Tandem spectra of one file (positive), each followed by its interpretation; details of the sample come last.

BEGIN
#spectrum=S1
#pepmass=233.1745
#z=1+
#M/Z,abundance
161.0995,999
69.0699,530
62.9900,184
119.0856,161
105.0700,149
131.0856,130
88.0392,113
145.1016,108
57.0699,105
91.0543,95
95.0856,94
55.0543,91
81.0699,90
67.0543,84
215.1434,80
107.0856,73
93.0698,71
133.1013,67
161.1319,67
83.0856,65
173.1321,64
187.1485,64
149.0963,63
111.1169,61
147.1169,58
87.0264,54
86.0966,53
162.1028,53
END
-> Ion formula C12H25O4+; adduct and structure open. Another ion of the same compound would help confirm this. Retention time: 197 s. Collision energy 30.

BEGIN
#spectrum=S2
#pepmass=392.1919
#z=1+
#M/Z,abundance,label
235.1331,999,C14H19O3+ (loss of C3H11NO6)
217.1225,667,C14H17O2+ (loss of C3H13NO7)
253.1437,638,C14H21O4+ (loss of C3H9NO5)
136.0618,609,
207.1380,293,C13H19O2+ (loss of C4H11NO7)
121.0650,236,C8H9O+
193.1227,198,C12H17O2+ (loss of C5H13NO7)
93.0699,192,C7H9+
147.1171,186,C11H15+
189.1275,177,C13H17O+
107.0856,124,C8H11+
109.0649,122,C7H9O+
199.1123,121,C14H15O+ (loss of C3H15NO8)
175.1114,114,C12H15O+
99.0440,104,C5H7O2+
81.0699,102,C6H9+
165.1277,91,C11H17O+
171.1172,91,C13H15+
95.0856,87,C7H11+
137.0596,86,C8H9O2+
236.1368,84,
211.1316,83,
157.1012,80,C12H13+
135.0805,78,C9H11O+
168.0655,76,C8H10NO3+
346.2014,72,
72.0809,67,
119.0859,63,C9H11+
END
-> Likely formula C17H26O9 ([M+NH4]+, ion C17H30NO9+). Another ion of the same compound would help confirm this. Retention time: 199 s. Collision energy 30.

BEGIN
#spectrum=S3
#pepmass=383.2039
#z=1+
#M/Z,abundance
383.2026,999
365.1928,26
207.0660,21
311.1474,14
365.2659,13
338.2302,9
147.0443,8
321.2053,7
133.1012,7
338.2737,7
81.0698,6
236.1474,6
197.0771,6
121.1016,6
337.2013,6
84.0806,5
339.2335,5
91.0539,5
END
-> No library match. Formula: undetermined. Losses from the precursor: H2O to 365.1928. Small ions: 133.1012 C10H13+, 121.1016 C9H13+, 91.0539 C7H7+, 84.0806 C5H10N+, 81.0698 C6H9+. The spectrum may be mixed. Retention time: 199 s. Collision energy 30.

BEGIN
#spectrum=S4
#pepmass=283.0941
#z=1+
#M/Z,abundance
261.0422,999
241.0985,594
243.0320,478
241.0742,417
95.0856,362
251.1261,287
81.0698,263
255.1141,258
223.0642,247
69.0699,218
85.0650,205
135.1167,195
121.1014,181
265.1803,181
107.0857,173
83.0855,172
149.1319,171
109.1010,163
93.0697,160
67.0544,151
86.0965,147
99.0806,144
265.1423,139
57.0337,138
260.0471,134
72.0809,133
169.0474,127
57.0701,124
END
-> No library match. Formula: undetermined. Small ions: 121.1014 C9H13+, 109.1010 C8H13+, 107.0857 C8H11+, 99.0806 C6H11O+, 95.0856 C7H11+, 93.0697 C7H9+, 86.0965 C5H12N+, 85.0650 C5H9O+, 83.0855 C6H11+, 81.0698 C6H9+, 72.0809 C4H10N+, 69.0699 C5H9+, 67.0544 C5H7+, 57.0701 C4H9+, 57.0337 C3H5O+. Retention time: 199 s. Collision energy 30.

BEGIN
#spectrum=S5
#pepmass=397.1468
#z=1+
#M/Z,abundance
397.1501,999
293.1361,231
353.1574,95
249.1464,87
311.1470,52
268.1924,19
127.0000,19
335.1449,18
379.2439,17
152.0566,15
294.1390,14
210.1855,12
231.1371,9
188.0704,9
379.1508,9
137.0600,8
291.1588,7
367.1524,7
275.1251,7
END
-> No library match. Formula: undetermined. Losses from the precursor: CO2 to 353.1574, C3H2O3 to 311.1470. Retention time: 199 s. Collision energy 30.

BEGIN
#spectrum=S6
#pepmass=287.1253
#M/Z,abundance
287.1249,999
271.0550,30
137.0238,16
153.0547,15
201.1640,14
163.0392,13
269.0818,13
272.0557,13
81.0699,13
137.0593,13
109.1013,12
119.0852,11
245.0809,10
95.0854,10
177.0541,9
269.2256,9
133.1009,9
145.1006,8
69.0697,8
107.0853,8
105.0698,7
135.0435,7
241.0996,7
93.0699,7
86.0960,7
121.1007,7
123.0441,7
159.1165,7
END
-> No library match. Formula: undetermined. Small ions: 159.1165 C12H15+, 153.0547 C8H9O3+, 145.1006 C11H13+, 133.1009 C10H13+, 123.0441 C7H7O2+, 121.1007 C9H13+, 119.0852 C9H11+, 109.1013 C8H13+, 107.0853 C8H11+, 105.0698 C8H9+, 95.0854 C7H11+, 93.0699 C7H9+, 86.0960 C5H12N+, 81.0699 C6H9+, 69.0697 C5H9+. Retention time: 201 s. Collision energy 30.

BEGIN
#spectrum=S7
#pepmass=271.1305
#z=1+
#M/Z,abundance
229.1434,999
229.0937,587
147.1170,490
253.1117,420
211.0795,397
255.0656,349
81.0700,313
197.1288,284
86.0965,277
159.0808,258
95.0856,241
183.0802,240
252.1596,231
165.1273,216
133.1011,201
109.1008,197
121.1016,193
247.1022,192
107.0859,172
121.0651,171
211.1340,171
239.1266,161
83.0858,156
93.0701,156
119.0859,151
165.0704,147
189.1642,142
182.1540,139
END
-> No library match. Formula: undetermined. Small ions: 165.1273 C11H17O+, 147.1170 C11H15+, 133.1011 C10H13+, 121.1016 C9H13+, 121.0651 C8H9O+, 119.0859 C9H11+, 109.1008 C8H13+, 107.0859 C8H11+, 95.0856 C7H11+, 93.0701 C7H9+, 86.0965 C5H12N+, 83.0858 C6H11+, 81.0700 C6H9+. The spectrum may be mixed. Retention time: 198 s. Collision energy 30.

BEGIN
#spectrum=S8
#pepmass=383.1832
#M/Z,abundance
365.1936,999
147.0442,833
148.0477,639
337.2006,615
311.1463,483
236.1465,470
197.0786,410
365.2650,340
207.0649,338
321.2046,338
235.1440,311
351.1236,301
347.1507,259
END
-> Ion formula C18H32KO6+; adduct and structure open. Another ion of the same compound would help confirm this. The spectrum may be mixed. Retention time: 198 s. Collision energy 30.

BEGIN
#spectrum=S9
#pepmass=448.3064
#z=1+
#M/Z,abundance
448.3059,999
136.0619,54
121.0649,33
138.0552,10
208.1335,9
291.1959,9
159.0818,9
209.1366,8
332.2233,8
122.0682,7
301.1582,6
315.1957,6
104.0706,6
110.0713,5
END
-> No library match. Formula: undetermined. Small ions: 138.0552 C7H8NO2+, 136.0619 C5H6N5+, 121.0649 C8H9O+, 110.0713 C5H8N3+, 104.0706 C4H10NO2+. Retention time: 201 s. Collision energy 30.

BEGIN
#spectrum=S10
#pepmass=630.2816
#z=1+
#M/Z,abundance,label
468.2497,999,C26H34N3O5+ (loss of C9H6O3)
454.2339,423,C25H32N3O5+ (loss of C10H8O3)
177.0547,325,C10H9O3+
204.1020,263,C12H14NO2+
436.2241,177,C25H30N3O4+ (loss of C10H10O4)
234.1126,173,C13H16NO3+
469.2527,172,
329.0658,164,C17H13O7+
292.2022,157,C16H26N3O2+
220.0968,120,C12H14NO3+
147.0441,120,C9H7O2+
484.2446,119,C26H34N3O6+ (loss of C9H6O2)
450.2391,116,C26H32N3O4+ (loss of C9H8O4)
322.2131,92,C17H28N3O3+
163.0391,83,C9H7O3+
275.1756,65,C16H23N2O2+
630.2728,61,
455.2371,61,
331.0816,52,C17H15O7+
145.0285,51,C9H5O2+
291.1693,44,C16H23N2O3+
466.2340,43,C26H32N3O5+ (loss of C9H8O3)
308.1978,38,
451.2309,31,
END
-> Tentatively COc1cc(C=CC(=O)NCCCN(CCCCNC(=O)C=Cc2ccc(O)cc2)C(=O)C=Cc2ccc(O)c(O)c2)ccc1O or a related isomer (C35H39N3O8, [M+H]+). Likely class: Cinnamic acids and derivatives. Retention time: 201 s. Collision energy 30.
Candidates for C35H39N3O8 [M+H]+, with the chance of each: COc1cc(C=CC(=O)NCCCCN(CCCNC(=O)C=Cc2ccc(O)cc2)C(=O)C=Cc2ccc(O)c(O)c2)ccc1O: 30%; COc1cc(C=CC(=O)NCCCN(CCCCNC(=O)C=Cc2ccc(O)cc2)C(=O)C=Cc2ccc(O)c(O)c2)ccc1O: 23%; something else: 47%

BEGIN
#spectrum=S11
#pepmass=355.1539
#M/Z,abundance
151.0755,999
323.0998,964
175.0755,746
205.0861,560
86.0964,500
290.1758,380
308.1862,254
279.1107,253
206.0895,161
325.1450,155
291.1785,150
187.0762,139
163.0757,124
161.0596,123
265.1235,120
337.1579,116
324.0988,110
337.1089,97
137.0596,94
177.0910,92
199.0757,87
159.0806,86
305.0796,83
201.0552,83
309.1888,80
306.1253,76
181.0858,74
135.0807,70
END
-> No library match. Formula: undetermined. Small ions: 135.0807 C9H11O+, 86.0964 C5H12N+. The spectrum may be mixed. Retention time: 199 s. Collision energy 30.

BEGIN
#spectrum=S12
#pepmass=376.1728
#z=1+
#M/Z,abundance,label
376.1741,999,precursor
263.0891,306,C12H16NaO5+ (loss of C6H11NO)
136.0620,35,
237.1487,31,C14H21O3+ (loss of C4H6NNaO3)
219.1382,25,C14H19O2+ (loss of C4H8NNaO4)
272.2011,25,
290.2112,25,
84.0809,21,C5H10N+
264.0931,21,
95.0854,18,C7H11+
340.1590,18,
209.1530,17,C13H21O2+ (loss of C5H6NNaO4)
81.0697,17,C6H9+
230.1538,17,C15H20NO+ (loss of C3H7NaO5)
173.1331,17,C13H17+
317.0658,17,
255.1585,16,C14H23O4+ (loss of C4H4NNaO2)
201.1280,16,C14H17O+ (loss of C4H10NNaO5)
358.1933,15,
107.0857,13,C8H11+
93.0699,13,C7H9+
130.0863,12,
86.0965,12,
188.0705,12,
87.0443,11,
191.1430,11,
294.1524,11,
121.0648,11,
END
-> Likely formula C18H27NO6 ([M+Na]+, ion C18H27NNaO6+). Another ion of the same compound would help confirm this. Retention time: 198 s. Collision energy 30.

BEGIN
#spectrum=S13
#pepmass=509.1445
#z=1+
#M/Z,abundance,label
355.0815,999,C19H15O7+ (loss of C8H10O3)
509.1438,422,precursor
491.1340,253,C27H23O9+ (loss of H2O)
137.0598,212,C8H9O2+
356.0848,119,
340.0583,77,
367.0812,47,C20H15O7+ (loss of C7H10O3)
492.1365,45,
476.1103,33,
END
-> Likely formula C27H24O10 ([M+H]+, ion C27H25O10+). Retention time: 201 s. Collision energy 30.
Candidates for C27H24O10 [M+H]+, with the chance of each: COc1cc(C2c3c(cc(OC)c(O)c3OC)-c3oc4cc(O)cc(O)c4c(=O)c3C2CO)ccc1O: 15%; something else: 85%

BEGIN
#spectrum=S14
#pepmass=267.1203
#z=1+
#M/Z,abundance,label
267.1208,999,precursor
205.1201,13,C11H18NaO2+ (loss of CH2O3)
93.0699,6,C7H9+ (loss of C5H11NaO5)
249.1498,6,
222.1119,6,
81.0699,5,C6H9+ (loss of C6H11NaO5)
95.0857,5,C7H11+ (loss of C5H9NaO5)
249.1114,5,
END
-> Likely formula C12H20O5 ([M+Na]+, ion C12H20NaO5+). Retention time: 200 s. Collision energy 30.

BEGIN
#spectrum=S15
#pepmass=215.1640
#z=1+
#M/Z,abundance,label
161.1326,999,C12H17+ (loss of 3 H2O)
95.0855,996,C7H11+ (loss of C5H12O3)
81.0699,709,C6H9+ (loss of C6H14O3)
179.1431,580,C12H19O+ (loss of 2 H2O)
119.0855,435,C9H11+ (loss of C3H12O3)
162.1359,374,
133.1013,372,C10H13+ (loss of C2H10O3)
69.0699,370,C5H9+ (loss of C7H14O3)
121.0649,278,
97.0647,267,C6H9O+ (loss of C6H14O2)
83.0857,262,C6H11+ (loss of C6H12O3)
85.0648,261,C5H9O+ (loss of C7H14O2)
197.1540,258,C12H21O2+ (loss of H2O)
137.1325,252,C10H17+ (loss of C2H6O3)
105.0701,232,C8H9+ (loss of C4H14O3)
67.0543,223,C5H7+ (loss of C7H16O3)
144.0238,219,
135.1170,205,C10H15+ (loss of C2H8O3)
180.1464,204,
71.0492,194,C4H7O+ (loss of C8H16O2)
55.0543,194,C4H7+ (loss of C8H16O3)
93.0698,170,C7H9+ (loss of C5H14O3)
121.0074,166,
121.1013,163,C9H13+ (loss of C3H10O3)
97.1010,162,C7H13+ (loss of C5H10O3)
91.0543,156,C7H7+ (loss of C5H16O3)
99.0802,154,C6H11O+ (loss of C6H12O2)
96.0888,140,
END
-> Likely formula C12H22O3 ([M+H]+, ion C12H23O3+). Retention time: 198 s. Collision energy 30.

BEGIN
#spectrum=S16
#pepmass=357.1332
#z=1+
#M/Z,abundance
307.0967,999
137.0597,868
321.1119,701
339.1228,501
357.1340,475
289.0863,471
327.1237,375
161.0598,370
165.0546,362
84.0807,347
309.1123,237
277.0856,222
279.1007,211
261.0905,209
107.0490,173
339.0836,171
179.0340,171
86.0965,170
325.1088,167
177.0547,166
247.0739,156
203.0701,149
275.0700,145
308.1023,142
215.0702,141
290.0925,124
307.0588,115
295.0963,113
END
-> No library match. Formula: undetermined. Losses from the precursor: H2O to 339.1228, CH2O to 327.1237, 2 H2O to 321.1119. Small ions: 107.0490 C7H7O+, 86.0965 C5H12N+, 84.0807 C5H10N+. Retention time: 197 s. Collision energy 30.

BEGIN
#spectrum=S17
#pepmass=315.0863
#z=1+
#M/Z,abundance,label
315.0864,999,precursor
299.0551,106,C16H11O6+ (loss of CH4)
300.0612,104,
153.0547,51,C8H9O3+ (loss of C9H6O3)
254.0575,36,C15H10O4+•
301.0663,32,
271.0592,14,C15H11O5+ (loss of C2H4O)
255.0612,13,
177.0548,10,C10H9O3+ (loss of C7H6O3)
270.0508,9,
60.0444,8,
178.0580,7,
200.1292,5,
END
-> [M+H]+ of C17H14O6; probably Velutin, COc1cc(O)c2c(=O)cc(-c3ccc(O)c(OC)c3)oc2c1 or a near isomer. Retention time: 198 s. Collision energy 30.
Candidates for C17H14O6 [M+H]+, with the chance of each: Chrysoeriol 5-methyl ether, COc1cc(-c2cc(=O)c3c(OC)cc(O)cc3o2)ccc1O: 21%; Velutin, COc1cc(O)c2c(=O)cc(-c3ccc(O)c(OC)c3)oc2c1: 8%; 4'-methylchrysoeriol, COc1ccc(-c2cc(=O)c3c(O)cc(O)cc3o2)cc1OC: 6%; Pilloin, COc1cc(O)c2c(=O)cc(-c3ccc(OC)c(O)c3)oc2c1: 3%; something else: 62%

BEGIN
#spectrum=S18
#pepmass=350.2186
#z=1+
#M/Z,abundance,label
136.0617,999,C5H6N5+
350.2188,802,precursor
332.2084,101,C17H26N5O2+ (loss of H2O)
END
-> Ion formula probably C17H28N5O3+. Retention time: 197 s. Collision energy 30.

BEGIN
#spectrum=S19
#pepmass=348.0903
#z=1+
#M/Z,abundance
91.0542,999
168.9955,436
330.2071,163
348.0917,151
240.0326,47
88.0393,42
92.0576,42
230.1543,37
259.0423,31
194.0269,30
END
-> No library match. Candidate ion formulas, none certain: C17H18NO5S+ 0.59. Top candidate: [M+H]+ of C17H17NO5S. If C17H18NO5S+: fragments: 240.0326 C10H10NO4S+, 168.9955 C7H5O3S+, 91.0542 C7H7+, 88.0393 C3H6NO2+. Retention time: 200 s. Collision energy 30.

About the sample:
Species: Medicago sativa (alfalfa silage)
Mass spectrometer: Thermo Orbitrap Exploris 120
This injection: material: alfalfa silage; treatment: Lactiplantibacillus plantarum BX62 inoculation; method: positive mode; chromatography: Reversed phase; Phenomenex Kinetex HILIC (50 x 2.1 mm, 2.6 μm); sample source: BX62 Silage; factor: BX62 inoculation
Data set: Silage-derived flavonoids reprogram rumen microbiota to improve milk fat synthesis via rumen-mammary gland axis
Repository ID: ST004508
